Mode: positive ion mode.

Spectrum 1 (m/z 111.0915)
# intense (above 40% of base peak)
111.0916 [C6H11N2+ (precursor)]
# moderate (10-40%)
47.0685	70.0650 [C4H8N+]
-> The ion is C6H11N2+. This scan alone may not settle the call. Observed at 710 s. Collision energy 50.

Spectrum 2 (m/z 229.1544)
# intense (above 40% of base peak)
70.0650 [C4H8N+]
# faint (below 10%)
229.1539 [C11H21N2O3+ (precursor)]
-> Tentative composition C11H21N2O3+. Observed at 714 s. Collision energy 50.

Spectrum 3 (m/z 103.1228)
# intense (above 40% of base peak)
58.0649 [C3H8N+]	86.0963 [C5H12N+]
# moderate (10-40%)
79.9991	103.1228 [C5H15N2+ (precursor)]
-> Ion C5H15N2+, likely [M+H]+ of C5H14N2; structure open. Observed at 717 s. Collision energy 50.
Ranked candidates for C5H14N2 [M+H]+: Dimethylaminopropylamine, CN(C)CCCN 0.25; N-Isopropylethylenediamine, CC(C)NCCN 0.10; 2-methylbutane-1,1-diamine, CCC(C)C(N)N 0.10; none of these 0.55

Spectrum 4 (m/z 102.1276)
# intense (above 40% of base peak)
56.0494	60.0808 [C3H10N+]	102.1274 [C6H16N+ (precursor)]
# moderate (10-40%)
43.0542 [C3H7+]
-> The ion is C6H16N+. Observed at 717 s. Collision energy 50.

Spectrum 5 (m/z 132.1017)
# intense (above 40% of base peak)
86.0963 [C5H12N+]
# moderate (10-40%)
44.0494 [C2H6N+]	57.0335 [C3H5O+]	69.0698 [C5H9+]
# faint (below 10%)
56.0495 [C3H6N+]	58.0289 [C2H4NO+]	107.8832	132.1015 [C6H14NO2+ (precursor)]
-> [M+H]+ of C6H13NO2; probably Leucine, CC(C)CC(N)C(=O)O or a near isomer. Observed at 714 s. Collision energy 50.
Ranked candidates for C6H13NO2 [M+H]+: Leucine, CC(C)CC(N)C(=O)O 0.83; none of these 0.17

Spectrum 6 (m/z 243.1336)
# intense (above 40% of base peak)
58.0651 [C3H8N+]	84.0808 [C5H10N+]	98.0966 [C6H12N+]	226.2533
# moderate (10-40%)
85.9084	161.1862
-> Tentative composition C11H19N2O4+. The spectrum may be mixed. Observed at 713 s. Collision energy 50.

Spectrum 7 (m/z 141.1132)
# intense (above 40% of base peak)
44.9910	72.0807 [C4H10N+]	112.0868 [C5H10N3+]
-> Ion C6H13N4+, likely [M+H]+ of C6H12N4; structure open. The spectrum may be mixed. Observed at 713 s. Collision energy 50.
Ranked candidates for C6H12N4 [M+H]+: Methenamine, C1N2CN3CN1CN(C2)C3 0.26; 1,3,4,6-tetramethyl-1,2,4,5-tetrazine, CC1=NN(C)C(C)=NN1C 0.03; none of these 0.71

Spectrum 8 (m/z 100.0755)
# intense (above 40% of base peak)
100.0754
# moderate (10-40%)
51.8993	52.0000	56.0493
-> The ion is C5H10NO+. Observed at 715 s. Collision energy 50.

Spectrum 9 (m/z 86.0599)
# intense (above 40% of base peak)
44.0494 [C2H6N+]
# moderate (10-40%)
41.0384 [C3H5+]	43.0541 [C3H7+]	58.0650 [C3H8N+]	69.0699	74.9330	86.0599 [C4H8NO+ (precursor)]
# faint (below 10%)
42.0340 [C2H4N+]	57.0571	69.0333 [C4H5O+]
-> Ion C4H8NO+, likely [M+H]+ of C4H7NO; structure open. The spectrum may be mixed. Observed at 716 s. Collision energy 50.
Ranked candidates for C4H7NO [M+H]+: pyrrolidin-3-one, O=C1CCNC1 0.10; 2-methylazetidin-3-one, CC1NCC1=O 0.03; none of these 0.87

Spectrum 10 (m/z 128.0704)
# intense (above 40% of base peak)
70.0650 [C4H8N+]	82.0651 [C5H8N+]	100.0754 [C5H10NO+]	128.0707 [C6H10NO2+ (precursor)]
# moderate (10-40%)
100.0012
-> Ion C6H10NO2+, likely [M+H]+ of C6H9NO2; structure open. Observed at 711 s. Collision energy 50.

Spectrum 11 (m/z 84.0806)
# intense (above 40% of base peak)
84.0806 [C5H10N+ (precursor)]
# moderate (10-40%)
56.0493 [C3H6N+]
# faint (below 10%)
57.9482
-> Ion C5H10N+, likely [M+H]+ of C5H9N; structure open. This scan alone may not settle the call. Observed at 717 s. Collision energy 50.
Ranked candidates for C5H9N [M+H]+: 2-Methylbutyronitrile, CCC(C)C#N 0.13; 1-methyl-1-azaspiro[2.2]pentane, CN1CC12CC2 0.03; none of these 0.84

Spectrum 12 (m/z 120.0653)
# intense (above 40% of base peak)
56.0496 [C3H6N+]	74.0600 [C3H8NO+]	103.0541
# moderate (10-40%)
82.0643	93.0697	102.0549 [C4H8NO2+]
-> The ion is C4H10NO3+. Observed at 718 s. Collision energy 50.

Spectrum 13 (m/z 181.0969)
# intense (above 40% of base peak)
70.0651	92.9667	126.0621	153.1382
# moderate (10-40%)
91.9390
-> The ion is C9H13N2O2+. May be an in-source fragment. Much of the strong signal is not assigned to this ion. The spectrum may be mixed. Observed at 712 s. Collision energy 50.

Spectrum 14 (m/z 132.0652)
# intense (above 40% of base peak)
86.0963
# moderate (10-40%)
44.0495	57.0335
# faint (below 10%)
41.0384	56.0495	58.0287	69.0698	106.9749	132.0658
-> The ion is C5H10NO3+. Much of the strong signal is not assigned to this ion. The spectrum may be mixed. Observed at 710 s. Collision energy 50.

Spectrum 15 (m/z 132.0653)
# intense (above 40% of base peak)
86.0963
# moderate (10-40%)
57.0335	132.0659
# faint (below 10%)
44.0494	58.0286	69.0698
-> The ion is C5H10NO3+. Much of the strong signal is not assigned to this ion. The spectrum may be mixed. Observed at 715 s. Collision energy 50.

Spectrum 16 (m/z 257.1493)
# intense (above 40% of base peak)
50.9350	70.0651 [C4H8N+]	98.0600 [C5H8NO+]	98.0969 [C6H12N+]	111.9956
-> Ion C12H21N2O4+, likely [M+H]+ of C12H20N2O4; structure open. Likely class: Carboxylic acids and derivatives. This scan alone may not settle the call. Observed at 716 s. Collision energy 50.
Ranked candidates for C12H20N2O4 [M+H]+: CCC(C)C(NC(=O)CN1CCCC1=O)C(=O)O 0.09; CC(C)CC(NC(=O)C1CCCN1C=O)C(=O)O (in silico) 0.05; CCC(C)C(NC(=O)C1CCCN1C=O)C(=O)O (in silico) 0.05; CC(C)CC(NC(=O)CN1CCCC1=O)C(=O)O 0.03; none of these 0.78

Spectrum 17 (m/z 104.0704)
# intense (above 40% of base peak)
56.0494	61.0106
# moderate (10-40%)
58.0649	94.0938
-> The ion is C4H10NO2+. This scan alone may not settle the call. Observed at 712 s. Collision energy 50.

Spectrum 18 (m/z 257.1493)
# intense (above 40% of base peak)
70.0651 [C4H8N+]	98.0963 [C6H12N+]	100.1336	226.0633
-> Tentative composition C12H21N2O4+. Observed at 711 s. Collision energy 50.

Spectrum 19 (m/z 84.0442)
# intense (above 40% of base peak)
56.0495 [C3H6N+]	84.0443 [C4H6NO+ (precursor)]
# moderate (10-40%)
45.0708	72.0796
-> Ion C4H6NO+, likely [M+H]+ of C4H5NO; structure open. The spectrum may be mixed. Observed at 710 s. Collision energy 50.

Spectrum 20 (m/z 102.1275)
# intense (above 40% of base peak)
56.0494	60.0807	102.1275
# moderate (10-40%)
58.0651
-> Ion C6H16N+, likely [M+H]+ of C6H15N; structure open. Observed at 712 s. Collision energy 50.

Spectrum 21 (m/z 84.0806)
# intense (above 40% of base peak)
84.0806 [C5H10N+ (precursor)]
# moderate (10-40%)
56.0494 [C3H6N+]
# faint (below 10%)
54.0364
-> Ion C5H10N+, likely [M+H]+ of C5H9N; structure open. This scan alone may not settle the call. Observed at 712 s. Collision energy 50.
Ranked candidates for C5H9N [M+H]+: 2-Methylbutyronitrile, CCC(C)C#N 0.13; 1-methyl-1-azaspiro[2.2]pentane, CN1CC12CC2 0.03; none of these 0.84

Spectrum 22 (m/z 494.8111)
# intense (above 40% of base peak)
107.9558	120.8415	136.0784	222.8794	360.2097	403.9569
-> Reads as inorganic or metal-containing ion. Observed at 712 s. Collision energy 50.

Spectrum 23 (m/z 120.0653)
# intense (above 40% of base peak)
56.0494 [C3H6N+]	74.0599 [C3H8NO+]	103.0540
# moderate (10-40%)
93.0698	102.0555 [C4H8NO2+]
# faint (below 10%)
44.9339
-> The ion is C4H10NO3+. Observed at 713 s. Collision energy 50.

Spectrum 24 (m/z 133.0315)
# intense (above 40% of base peak)
61.0107 [C2H5S+]	87.0262 [C4H7S+]	87.0999
# moderate (10-40%)
44.9793 [CHS+]	88.0768
-> Tentative composition C5H9O2S+. Observed at 711 s. Collision energy 50.

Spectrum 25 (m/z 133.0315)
# intense (above 40% of base peak)
61.0106 [C2H5S+]	87.0262 [C4H7S+]
# moderate (10-40%)
77.1031	133.0313 [C5H9O2S+ (precursor)]
-> Ion C5H9O2S+, likely [M+H]+ of C5H8O2S; structure open. The spectrum may be mixed. Observed at 716 s. Collision energy 50.
Ranked candidates for C5H8O2S [M+H]+: THTC, O=C(O)C1CCCS1 0.18; none of these 0.82

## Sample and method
MS platform: Thermo Orbitrap Exploris 240
Run type: blank
This injection: material: Bacterial cells
Title: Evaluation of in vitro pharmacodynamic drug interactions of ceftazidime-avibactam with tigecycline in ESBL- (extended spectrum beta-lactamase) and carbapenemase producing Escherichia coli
